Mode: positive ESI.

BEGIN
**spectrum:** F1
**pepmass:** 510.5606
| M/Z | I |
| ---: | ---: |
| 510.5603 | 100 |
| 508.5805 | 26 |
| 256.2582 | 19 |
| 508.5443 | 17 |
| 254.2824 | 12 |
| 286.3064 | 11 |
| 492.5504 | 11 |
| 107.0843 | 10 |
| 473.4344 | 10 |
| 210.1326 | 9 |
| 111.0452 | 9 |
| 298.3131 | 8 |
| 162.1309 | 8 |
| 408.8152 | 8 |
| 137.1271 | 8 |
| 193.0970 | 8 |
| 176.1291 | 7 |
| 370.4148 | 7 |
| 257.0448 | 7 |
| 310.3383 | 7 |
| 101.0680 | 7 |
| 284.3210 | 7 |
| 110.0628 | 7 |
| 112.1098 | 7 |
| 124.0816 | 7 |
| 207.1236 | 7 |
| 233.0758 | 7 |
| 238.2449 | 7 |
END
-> Ion formula probably C34H72NO+. This scan alone may not settle the call. It comes off at 651 s.

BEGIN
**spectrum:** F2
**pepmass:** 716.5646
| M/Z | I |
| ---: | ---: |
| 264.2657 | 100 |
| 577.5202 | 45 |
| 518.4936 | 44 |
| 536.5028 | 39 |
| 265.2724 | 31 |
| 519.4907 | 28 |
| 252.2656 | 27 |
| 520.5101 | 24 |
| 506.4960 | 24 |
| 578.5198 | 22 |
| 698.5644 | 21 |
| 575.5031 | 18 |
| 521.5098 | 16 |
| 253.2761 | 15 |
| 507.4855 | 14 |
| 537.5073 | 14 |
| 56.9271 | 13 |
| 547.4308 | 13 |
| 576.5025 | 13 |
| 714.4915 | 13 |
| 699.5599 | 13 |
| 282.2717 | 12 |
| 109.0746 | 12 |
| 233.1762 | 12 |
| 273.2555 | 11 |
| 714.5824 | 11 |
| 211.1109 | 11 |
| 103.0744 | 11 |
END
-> Ion formula probably C40H78NO9+. Estimated probability 0.84. It comes off at 654 s.
Annotated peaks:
- m/z 577.5202 C37H69O4+
- m/z 575.5031 C37H67O4+
- m/z 536.5028 C34H66NO3+
- m/z 521.5098 C38H65+
- m/z 520.5101 C34H66NO2+
- m/z 519.4907 C38H63+
- m/z 518.4936 C34H64NO2+
- m/z 506.4960 C33H64NO2+
- m/z 273.2555 C20H33+
- m/z 233.1762 C15H23NO+•
- m/z 211.1109 C15H15O+
- m/z 103.0744 C5H11O2+

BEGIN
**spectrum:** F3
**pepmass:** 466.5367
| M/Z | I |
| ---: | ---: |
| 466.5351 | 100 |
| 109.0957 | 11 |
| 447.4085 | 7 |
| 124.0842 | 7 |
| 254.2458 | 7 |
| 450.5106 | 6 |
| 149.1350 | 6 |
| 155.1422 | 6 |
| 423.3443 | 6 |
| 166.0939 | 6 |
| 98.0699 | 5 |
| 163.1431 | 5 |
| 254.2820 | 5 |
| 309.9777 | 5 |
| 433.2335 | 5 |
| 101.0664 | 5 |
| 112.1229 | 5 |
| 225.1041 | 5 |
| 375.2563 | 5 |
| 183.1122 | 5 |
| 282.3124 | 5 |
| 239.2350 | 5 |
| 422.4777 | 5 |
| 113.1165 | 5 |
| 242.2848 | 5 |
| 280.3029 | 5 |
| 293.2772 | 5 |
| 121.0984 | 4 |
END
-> Ion formula probably C32H68N+. This scan alone may not settle the call. It comes off at 662 s.

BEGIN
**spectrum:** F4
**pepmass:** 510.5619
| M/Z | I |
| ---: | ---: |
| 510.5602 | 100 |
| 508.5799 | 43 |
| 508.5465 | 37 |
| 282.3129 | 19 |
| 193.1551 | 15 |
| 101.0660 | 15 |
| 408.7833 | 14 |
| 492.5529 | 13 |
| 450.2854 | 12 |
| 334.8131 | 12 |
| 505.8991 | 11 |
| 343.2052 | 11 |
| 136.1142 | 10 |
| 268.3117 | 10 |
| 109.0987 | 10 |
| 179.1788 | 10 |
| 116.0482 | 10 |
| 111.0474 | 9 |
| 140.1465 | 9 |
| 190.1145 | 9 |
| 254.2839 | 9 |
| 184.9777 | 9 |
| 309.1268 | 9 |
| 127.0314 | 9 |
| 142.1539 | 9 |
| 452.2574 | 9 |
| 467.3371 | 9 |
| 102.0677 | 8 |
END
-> Ion formula probably C34H72NO+. This scan alone may not settle the call. It comes off at 681 s.

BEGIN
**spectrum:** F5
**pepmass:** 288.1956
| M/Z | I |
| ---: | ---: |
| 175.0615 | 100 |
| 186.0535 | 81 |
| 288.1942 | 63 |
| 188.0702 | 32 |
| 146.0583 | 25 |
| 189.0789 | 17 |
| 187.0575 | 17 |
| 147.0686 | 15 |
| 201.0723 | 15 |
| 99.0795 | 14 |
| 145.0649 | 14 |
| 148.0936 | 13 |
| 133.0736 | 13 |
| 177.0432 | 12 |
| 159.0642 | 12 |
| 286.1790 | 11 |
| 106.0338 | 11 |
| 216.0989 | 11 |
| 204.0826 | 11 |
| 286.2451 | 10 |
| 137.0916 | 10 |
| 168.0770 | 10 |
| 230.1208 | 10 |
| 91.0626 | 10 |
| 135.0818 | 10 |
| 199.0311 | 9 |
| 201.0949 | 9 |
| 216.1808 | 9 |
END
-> Composition C18H26NO2+; not identified further. It comes off at 698 s.

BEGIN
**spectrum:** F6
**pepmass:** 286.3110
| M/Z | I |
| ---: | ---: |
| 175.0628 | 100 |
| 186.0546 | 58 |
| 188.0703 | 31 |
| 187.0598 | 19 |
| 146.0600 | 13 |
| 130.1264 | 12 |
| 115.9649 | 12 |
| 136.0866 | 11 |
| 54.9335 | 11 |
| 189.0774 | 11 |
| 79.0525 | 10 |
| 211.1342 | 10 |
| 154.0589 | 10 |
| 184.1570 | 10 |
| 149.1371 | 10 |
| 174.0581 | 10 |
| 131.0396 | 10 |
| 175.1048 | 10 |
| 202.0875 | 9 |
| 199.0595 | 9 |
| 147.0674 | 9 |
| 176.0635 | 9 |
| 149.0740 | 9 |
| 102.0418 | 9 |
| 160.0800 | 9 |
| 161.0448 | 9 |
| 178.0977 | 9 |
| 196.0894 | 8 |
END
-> Ion formula probably C18H40NO+. Much of the strong signal is not assigned to this ion. It comes off at 702 s.

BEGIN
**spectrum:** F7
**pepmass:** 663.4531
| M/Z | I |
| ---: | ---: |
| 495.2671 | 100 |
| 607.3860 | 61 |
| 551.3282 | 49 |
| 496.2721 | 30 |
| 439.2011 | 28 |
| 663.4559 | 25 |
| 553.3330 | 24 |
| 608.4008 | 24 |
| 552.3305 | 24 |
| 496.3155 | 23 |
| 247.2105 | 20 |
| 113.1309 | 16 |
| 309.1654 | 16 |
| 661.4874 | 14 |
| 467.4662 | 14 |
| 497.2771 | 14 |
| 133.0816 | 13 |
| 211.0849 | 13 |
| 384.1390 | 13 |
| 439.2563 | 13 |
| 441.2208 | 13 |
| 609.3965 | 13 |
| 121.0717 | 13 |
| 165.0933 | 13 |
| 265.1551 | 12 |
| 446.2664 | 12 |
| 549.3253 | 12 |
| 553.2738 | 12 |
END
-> [M+H]+ of C42H63O4P; best candidate, uncertain: Tris(2,4-di-tert-butylphenyl)phosphate, CC(C)(C)c1ccc(OP(=O)(Oc2ccc(C(C)(C)C)cc2C(C)(C)C)Oc2ccc(C(C)(C)C)cc2C(C)(C)C)c(C(C)(C)C)c1. It comes off at 712 s.

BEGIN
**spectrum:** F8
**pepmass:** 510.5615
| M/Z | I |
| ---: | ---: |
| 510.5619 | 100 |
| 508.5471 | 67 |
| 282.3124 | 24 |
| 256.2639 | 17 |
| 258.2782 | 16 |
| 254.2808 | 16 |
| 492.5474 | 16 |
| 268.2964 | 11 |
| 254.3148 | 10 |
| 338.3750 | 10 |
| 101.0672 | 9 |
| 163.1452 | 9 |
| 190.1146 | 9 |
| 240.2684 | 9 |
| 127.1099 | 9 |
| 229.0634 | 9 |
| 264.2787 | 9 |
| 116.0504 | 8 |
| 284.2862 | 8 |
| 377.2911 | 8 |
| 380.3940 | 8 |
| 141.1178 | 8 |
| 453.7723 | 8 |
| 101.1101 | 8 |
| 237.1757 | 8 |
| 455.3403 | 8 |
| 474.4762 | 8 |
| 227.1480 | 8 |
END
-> Ion formula probably C34H72NO+. It comes off at 714 s.

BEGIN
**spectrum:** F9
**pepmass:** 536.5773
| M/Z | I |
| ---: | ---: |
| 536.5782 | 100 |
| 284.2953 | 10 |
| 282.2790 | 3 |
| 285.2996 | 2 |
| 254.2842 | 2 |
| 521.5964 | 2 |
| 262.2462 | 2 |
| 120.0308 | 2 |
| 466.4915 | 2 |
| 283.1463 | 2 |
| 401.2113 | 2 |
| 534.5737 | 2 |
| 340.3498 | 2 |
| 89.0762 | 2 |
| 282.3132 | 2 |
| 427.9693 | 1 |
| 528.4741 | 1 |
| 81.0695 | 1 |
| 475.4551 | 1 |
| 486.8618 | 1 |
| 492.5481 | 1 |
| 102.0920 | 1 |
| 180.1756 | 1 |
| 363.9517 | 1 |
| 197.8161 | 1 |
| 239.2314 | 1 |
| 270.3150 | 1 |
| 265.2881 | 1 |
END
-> Ion formula probably C36H74NO+. It comes off at 718 s.

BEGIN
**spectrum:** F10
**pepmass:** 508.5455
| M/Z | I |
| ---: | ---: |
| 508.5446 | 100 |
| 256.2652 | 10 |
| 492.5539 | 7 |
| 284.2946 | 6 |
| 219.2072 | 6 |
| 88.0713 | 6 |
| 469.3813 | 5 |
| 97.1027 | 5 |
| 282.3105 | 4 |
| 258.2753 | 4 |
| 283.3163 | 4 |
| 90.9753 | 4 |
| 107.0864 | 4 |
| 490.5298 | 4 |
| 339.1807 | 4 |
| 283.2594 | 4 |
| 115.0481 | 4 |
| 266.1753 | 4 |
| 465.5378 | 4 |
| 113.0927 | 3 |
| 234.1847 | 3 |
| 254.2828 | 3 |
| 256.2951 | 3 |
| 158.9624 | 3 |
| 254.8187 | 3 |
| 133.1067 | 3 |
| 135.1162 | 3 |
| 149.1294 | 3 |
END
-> Ion formula probably C34H70NO+. It comes off at 722 s.

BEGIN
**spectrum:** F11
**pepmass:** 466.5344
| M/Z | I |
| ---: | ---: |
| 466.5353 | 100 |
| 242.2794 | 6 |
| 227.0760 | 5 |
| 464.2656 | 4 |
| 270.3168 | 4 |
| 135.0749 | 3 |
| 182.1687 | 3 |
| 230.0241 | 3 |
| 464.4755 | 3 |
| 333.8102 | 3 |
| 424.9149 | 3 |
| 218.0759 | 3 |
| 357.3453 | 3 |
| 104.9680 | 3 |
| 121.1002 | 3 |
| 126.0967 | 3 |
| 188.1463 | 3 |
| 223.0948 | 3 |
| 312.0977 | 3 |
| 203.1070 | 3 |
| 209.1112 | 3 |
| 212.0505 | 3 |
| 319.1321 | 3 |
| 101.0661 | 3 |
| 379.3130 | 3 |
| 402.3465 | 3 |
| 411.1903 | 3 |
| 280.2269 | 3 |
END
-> Ion formula probably C32H68N+. It comes off at 725 s.

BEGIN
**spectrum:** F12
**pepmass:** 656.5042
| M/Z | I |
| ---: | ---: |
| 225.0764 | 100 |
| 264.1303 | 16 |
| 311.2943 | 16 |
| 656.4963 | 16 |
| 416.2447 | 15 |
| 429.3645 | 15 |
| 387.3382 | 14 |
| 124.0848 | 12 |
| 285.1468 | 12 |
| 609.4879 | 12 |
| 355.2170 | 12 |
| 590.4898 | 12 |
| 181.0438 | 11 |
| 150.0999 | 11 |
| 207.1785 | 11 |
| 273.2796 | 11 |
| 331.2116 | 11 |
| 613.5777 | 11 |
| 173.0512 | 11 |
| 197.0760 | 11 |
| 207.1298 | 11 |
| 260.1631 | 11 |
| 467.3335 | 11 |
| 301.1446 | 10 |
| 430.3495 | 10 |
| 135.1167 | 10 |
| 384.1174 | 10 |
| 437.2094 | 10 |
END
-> C37H70NO8+; most likely C37H66O8 as [M+NH4]+. No structure assigned. This scan alone may not settle the call. Estimated probability 0.72. It comes off at 727 s.
Annotated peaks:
- m/z 467.3335 C27H47O6+
- m/z 430.3495 C24H48NO5+
- m/z 331.2116 C17H31O6+
- m/z 311.2943 C20H39O2+
- m/z 301.1446 C18H21O4+
- m/z 285.1468 C18H21O3+
- m/z 273.2796 C17H37O2+
- m/z 260.1631 C16H22NO2+
- m/z 225.0764 C11H13O5+
- m/z 135.1167 C10H15+

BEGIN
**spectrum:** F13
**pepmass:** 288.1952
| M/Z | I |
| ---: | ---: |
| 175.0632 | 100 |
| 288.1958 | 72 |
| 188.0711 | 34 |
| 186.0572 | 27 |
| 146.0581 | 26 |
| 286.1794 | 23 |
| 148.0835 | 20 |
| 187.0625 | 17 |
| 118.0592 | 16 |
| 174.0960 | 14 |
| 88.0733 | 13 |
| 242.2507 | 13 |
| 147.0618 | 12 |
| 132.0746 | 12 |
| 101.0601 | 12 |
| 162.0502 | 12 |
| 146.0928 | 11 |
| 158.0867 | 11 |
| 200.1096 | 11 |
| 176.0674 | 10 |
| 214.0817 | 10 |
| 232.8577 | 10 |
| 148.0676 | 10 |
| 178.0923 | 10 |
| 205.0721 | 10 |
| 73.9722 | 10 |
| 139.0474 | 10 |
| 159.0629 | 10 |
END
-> Composition C18H26NO2+; not identified further. It comes off at 739 s.

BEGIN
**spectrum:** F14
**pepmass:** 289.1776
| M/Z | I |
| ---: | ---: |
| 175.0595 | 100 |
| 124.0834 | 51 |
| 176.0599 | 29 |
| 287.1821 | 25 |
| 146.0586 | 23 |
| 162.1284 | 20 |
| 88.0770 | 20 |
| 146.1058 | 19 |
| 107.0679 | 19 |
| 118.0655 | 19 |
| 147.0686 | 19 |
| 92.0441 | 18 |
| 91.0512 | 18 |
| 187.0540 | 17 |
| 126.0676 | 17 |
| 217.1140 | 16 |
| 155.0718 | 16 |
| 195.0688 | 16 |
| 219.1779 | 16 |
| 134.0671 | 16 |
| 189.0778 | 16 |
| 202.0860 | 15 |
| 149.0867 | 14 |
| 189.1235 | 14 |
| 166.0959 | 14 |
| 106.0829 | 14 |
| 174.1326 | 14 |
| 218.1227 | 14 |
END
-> Ion formula probably C18H25O3+. This spectrum alone may not be enough to confirm it. Much of the strong signal is not assigned to this ion. It comes off at 742 s.

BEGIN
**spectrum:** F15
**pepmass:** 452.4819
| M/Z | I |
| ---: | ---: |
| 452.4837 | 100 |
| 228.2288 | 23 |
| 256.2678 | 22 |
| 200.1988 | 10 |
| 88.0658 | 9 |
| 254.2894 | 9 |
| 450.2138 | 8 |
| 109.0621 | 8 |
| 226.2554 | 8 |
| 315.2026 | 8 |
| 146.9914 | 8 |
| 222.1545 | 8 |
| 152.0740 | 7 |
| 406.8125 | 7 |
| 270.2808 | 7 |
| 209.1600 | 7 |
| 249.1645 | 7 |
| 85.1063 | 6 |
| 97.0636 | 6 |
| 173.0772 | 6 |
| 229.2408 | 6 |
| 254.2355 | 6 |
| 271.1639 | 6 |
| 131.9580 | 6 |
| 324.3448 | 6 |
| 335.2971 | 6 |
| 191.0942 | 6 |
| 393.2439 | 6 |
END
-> Ion formula probably C30H62NO+. This scan alone may not settle the call. It comes off at 748 s.

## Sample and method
Sample origin: Pseudomonas aeruginosa
Mass spectrometer: maXis
Treatment: bicarbonate
Strain: PAO1
Project: Bicarbonate and Pseudomonas 3D
